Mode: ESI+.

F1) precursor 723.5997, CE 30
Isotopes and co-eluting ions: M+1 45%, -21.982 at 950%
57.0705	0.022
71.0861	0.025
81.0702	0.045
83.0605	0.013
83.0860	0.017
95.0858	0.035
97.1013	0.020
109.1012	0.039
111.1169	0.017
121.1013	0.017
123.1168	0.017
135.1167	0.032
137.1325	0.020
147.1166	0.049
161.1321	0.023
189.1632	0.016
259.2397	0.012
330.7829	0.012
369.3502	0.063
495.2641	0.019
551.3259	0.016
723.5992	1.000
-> Small ions: 147.1166 C11H15+, 137.1325 C10H17+, 135.1167 C10H15+, 123.1168 C9H15+, 121.1013 C9H13+, 111.1169 C8H15+, 109.1012 C8H13+, 97.1013 C7H13+, 95.0858 C7H11+, 83.0860 C6H11+, 83.0605 C4H7N2+, 81.0702 C6H9+, 71.0861 C5H11+. Formula: undetermined. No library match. Retention 20.4 min.

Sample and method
Acquired on: Thermo Q Exactive HF-X Orbitrap
This injection: run type: pooled QC; method: reversed phase C30, polarity switching; sample source: Plasma VLDL Fraction; sec fraction: QC Pool; chromatography: Reversed phase; Thermo Accucore C30 (150 x 2.1 mm, 2.6 µm); material: Blood (plasma)
Data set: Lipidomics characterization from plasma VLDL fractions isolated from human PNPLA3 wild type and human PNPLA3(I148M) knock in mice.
